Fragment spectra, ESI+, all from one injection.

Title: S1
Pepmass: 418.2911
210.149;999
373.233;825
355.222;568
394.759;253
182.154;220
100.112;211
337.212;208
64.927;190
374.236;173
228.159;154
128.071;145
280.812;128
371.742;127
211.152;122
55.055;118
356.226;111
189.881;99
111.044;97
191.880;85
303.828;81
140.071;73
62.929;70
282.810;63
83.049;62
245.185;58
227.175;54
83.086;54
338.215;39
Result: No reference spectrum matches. Ranked ion formulas (unconfirmed): C20H40N3O6+, score 0.67. Top candidate: [M+H]+ of C20H39N3O6. Assuming C20H40N3O6+: assigned ions: 373.233 C18H33N2O6+, 355.222 C18H31N2O5+, 337.212 C18H29N2O4+, 245.185 C12H25N2O3+, 228.159 C12H22NO3+, 227.175 C12H23N2O2+, 210.149 C12H20NO2+, 182.154 C11H20NO+, 140.071 C7H10NO2+, 128.071 C6H10NO2+, 111.044 C6H7O2+, 100.112 C6H14N+, 83.086 C6H11+, 83.049 C5H7O+, 55.055 C4H7+. Losses from the precursor: C2H7N to 373.233. Retention time: 4.8 min. Energy setting: 53.

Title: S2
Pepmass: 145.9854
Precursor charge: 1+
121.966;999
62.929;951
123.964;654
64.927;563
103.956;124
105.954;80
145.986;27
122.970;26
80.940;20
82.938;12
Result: Likely inorganic or metal-containing ion. Retention time: 4.9 min. Energy setting: 53.

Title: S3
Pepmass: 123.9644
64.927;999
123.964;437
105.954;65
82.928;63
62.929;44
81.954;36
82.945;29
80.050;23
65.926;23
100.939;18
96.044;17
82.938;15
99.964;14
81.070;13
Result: Likely inorganic or metal-containing ion. Retention time: 4.9 min. Energy setting: 53.

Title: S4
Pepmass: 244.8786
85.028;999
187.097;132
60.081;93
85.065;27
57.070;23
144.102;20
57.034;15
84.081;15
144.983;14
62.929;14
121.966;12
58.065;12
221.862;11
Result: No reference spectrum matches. Formula: undetermined. Retention time: 4.9 min. Energy setting: 53.

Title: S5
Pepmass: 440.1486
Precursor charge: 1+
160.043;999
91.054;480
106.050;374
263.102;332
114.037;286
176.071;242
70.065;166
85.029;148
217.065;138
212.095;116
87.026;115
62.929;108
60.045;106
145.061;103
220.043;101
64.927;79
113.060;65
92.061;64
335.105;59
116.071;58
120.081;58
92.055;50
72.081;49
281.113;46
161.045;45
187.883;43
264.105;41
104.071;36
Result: Ion formula probably C19H26N3O7S+. Retention time: 4.9 min. Energy setting: 53.
Possible structures for C19H25N3O7S [M+H]+ (probability): CC1(C)SC(C(NC(=O)Cc2ccccc2)C(=O)NC(CO)C(=O)O)NC1C(=O)O (in silico) 11%; CC1(C)SC(C(N=C(O)Cc2ccccc2)C(=O)OCC(N)C(=O)O)NC1C(=O)O 5%; none of these 84%
Annotated peaks: 281.113 C13H17N2O5+; 263.102 C13H15N2O4+; 220.043 C11H10NO2S+; 176.071 C10H10NO2+; 160.043 C6H10NO2S+; 145.061 C5H9N2O3+; 120.081 C8H10N+; 116.071 C5H10NO2+; 114.037 C5H8NS+; 113.060 C6H9O2+; 106.050 C3H8NO3+; 91.054 C7H7+; 87.026 C4H7S+; 85.029 C4H5O2+; 72.081 C4H10N+; 70.065 C4H8N+; 60.045 C2H6NO+

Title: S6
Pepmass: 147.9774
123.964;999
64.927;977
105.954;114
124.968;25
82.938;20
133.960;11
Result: Likely inorganic or metal-containing ion. The spectrum may be mixed. Retention time: 4.9 min. Energy setting: 53.

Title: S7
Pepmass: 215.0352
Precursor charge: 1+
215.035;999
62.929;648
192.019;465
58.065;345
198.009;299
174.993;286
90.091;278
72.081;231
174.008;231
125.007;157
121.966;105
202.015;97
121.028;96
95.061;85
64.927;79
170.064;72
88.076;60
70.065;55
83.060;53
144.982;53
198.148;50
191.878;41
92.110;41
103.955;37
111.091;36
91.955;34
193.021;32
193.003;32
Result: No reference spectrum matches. Formula: undetermined. Losses from the precursor: NH3 to 198.009. Fragments with one fitting formula: 95.061 C5H7N2+, 58.065 C3H8N+. Retention time: 4.9 min. Energy setting: 53.

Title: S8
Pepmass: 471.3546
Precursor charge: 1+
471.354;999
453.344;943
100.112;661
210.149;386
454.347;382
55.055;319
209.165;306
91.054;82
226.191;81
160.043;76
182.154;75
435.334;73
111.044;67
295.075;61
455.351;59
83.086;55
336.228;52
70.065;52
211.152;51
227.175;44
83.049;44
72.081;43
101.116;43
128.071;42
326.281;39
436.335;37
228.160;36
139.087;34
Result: Tentatively NCCCCCCNC(=O)CCCCC(=O)NCCCCCCNC(=O)CCCCC(=O)O or a related isomer (C24H46N4O5, [M+H]+). Retention time: 5.0 min. Energy setting: 53.
Possible structures for C24H46N4O5 [M+H]+ (probability): NCCCCCCNC(=O)CCCCC(=O)NCCCCCCNC(=O)CCCCC(=O)O 40%; none of these 60%
Annotated peaks: 471.354 C24H47N4O5+ (precursor); 453.344 C24H45N4O4+; 435.334 C24H43N4O3+; 326.281 C18H36N3O2+; 227.175 C12H23N2O2+; 226.191 C12H24N3O+; 210.149 C12H20NO2+; 209.165 C12H21N2O+; 182.154 C11H20NO+; 128.071 C6H10NO2+; 111.044 C6H7O2+; 100.112 C6H14N+; 91.054 C7H7+; 83.086 C6H11+; 83.049 C5H7O+; 72.081 C4H10N+; 70.065 C4H8N+; 55.055 C4H7+

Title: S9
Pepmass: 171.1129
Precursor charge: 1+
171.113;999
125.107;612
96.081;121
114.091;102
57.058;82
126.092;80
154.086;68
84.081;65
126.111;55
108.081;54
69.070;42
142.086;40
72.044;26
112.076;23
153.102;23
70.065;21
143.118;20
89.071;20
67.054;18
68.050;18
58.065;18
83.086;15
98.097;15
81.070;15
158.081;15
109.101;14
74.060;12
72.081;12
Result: Ion formula probably C8H15N2O2+. The call may need more than this one scan. Retention time: 5.0 min. Energy setting: 53.
Annotated peaks: 171.113 C8H15N2O2+ (precursor); 154.086 C8H12NO2+; 142.086 C7H12NO2+; 126.092 C7H12NO+; 125.107 C7H13N2+; 114.091 C6H12NO+; 108.081 C7H10N+; 96.081 C6H10N+; 84.081 C5H10N+; 72.044 C3H6NO+; 69.070 C5H9+

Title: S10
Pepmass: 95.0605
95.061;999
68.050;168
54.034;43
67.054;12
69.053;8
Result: Likely formula C5H6N2 ([M+H]+, ion C5H7N2+). Retention time: 5.0 min. Energy setting: 53.
Possible structures for C5H6N2 [M+H]+ (probability): 2-methylpyrazine, Cc1cnccn1 9%; 1-Vinylimidazole, C=Cn1ccnc1 7%; none of these 84%
Annotated peaks: 95.061 C5H7N2+ (precursor); 68.050 C4H6N+; 54.034 C3H4N+

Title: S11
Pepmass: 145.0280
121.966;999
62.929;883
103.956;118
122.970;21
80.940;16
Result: Likely inorganic or metal-containing ion. The spectrum may be mixed. Retention time: 5.0 min. Energy setting: 53.

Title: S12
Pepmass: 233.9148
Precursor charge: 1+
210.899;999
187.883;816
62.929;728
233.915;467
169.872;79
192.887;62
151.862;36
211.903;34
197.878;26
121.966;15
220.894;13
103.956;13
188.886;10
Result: Likely inorganic or metal-containing ion. Retention time: 5.0 min. Energy setting: 53.

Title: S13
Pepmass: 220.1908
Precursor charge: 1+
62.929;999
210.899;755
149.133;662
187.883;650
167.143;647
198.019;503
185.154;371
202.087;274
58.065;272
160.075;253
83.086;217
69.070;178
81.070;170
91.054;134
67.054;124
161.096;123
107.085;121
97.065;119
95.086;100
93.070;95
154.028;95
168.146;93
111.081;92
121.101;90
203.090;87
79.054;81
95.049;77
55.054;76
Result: Ion formula C11H26NO3+; adduct and structure open. Much of the strong signal is not assigned to this ion. Retention time: 5.0 min. Energy setting: 53.

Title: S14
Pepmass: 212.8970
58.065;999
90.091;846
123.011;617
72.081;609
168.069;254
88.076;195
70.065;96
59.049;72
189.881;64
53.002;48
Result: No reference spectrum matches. Formula: undetermined. The spectrum may be mixed. Retention time: 5.0 min. Energy setting: 53.

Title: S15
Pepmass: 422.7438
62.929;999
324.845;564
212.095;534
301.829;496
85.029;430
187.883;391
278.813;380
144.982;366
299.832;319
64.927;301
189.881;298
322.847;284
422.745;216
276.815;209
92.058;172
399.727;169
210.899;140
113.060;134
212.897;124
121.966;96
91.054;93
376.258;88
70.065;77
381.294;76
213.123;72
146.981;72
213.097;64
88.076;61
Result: Likely inorganic or metal-containing ion. Retention time: 5.1 min. Energy setting: 53.

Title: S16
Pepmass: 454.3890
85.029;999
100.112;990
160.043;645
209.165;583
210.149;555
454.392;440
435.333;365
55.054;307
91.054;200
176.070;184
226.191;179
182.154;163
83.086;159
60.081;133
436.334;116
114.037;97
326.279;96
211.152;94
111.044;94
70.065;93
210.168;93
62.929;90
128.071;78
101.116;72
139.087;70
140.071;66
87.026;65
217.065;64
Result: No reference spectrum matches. Formula: undetermined. Fragments with one fitting formula: 140.071 C7H10NO2+, 139.087 C7H11N2O+, 128.071 C6H10NO2+, 111.044 C6H7O2+, 100.112 C6H14N+, 91.054 C7H7+, 85.029 C4H5O2+, 83.086 C6H11+, 70.065 C4H8N+, 60.081 C3H10N+, 55.054 C4H7+. The spectrum may be mixed. Retention time: 5.1 min. Energy setting: 53.

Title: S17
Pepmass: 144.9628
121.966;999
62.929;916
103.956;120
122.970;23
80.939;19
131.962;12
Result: Likely inorganic or metal-containing ion. The spectrum may be mixed. Retention time: 5.2 min. Energy setting: 53.

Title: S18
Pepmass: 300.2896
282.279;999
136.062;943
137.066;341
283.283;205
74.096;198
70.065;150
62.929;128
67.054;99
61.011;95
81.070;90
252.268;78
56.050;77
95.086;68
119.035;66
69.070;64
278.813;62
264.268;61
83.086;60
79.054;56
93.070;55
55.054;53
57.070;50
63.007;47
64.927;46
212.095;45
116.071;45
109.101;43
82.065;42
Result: Ion formula C18H38NO2+; adduct and structure open. Much of the strong signal is not assigned to this ion. Retention time: 5.2 min. Energy setting: 53.

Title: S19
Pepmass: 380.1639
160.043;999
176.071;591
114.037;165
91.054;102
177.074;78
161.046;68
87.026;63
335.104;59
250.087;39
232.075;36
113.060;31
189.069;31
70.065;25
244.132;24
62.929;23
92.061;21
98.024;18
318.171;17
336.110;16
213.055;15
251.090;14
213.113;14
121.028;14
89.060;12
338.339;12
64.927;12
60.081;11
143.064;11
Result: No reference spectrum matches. Ranked ion formulas (unconfirmed): C18H26N3O4S+, score 0.87. Top candidate: [M+H]+ of C18H25N3O4S. Assuming C18H26N3O4S+: peaks explained: 176.071 C10H10NO2+, 160.043 C6H10NO2S+, 114.037 C5H8NS+, 91.054 C7H7+, 87.026 C4H7S+. Retention time: 5.2 min. Energy setting: 53.

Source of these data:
Instrument: Thermo Q Exactive Orbitrap
This injection: run type: pooled QC; method: MS/MS positive mode; chromatography: HILIC; SeQuant ZIC-pHILIC (150 x 4.2 mm, 5 um); material: Cultured cells
Title: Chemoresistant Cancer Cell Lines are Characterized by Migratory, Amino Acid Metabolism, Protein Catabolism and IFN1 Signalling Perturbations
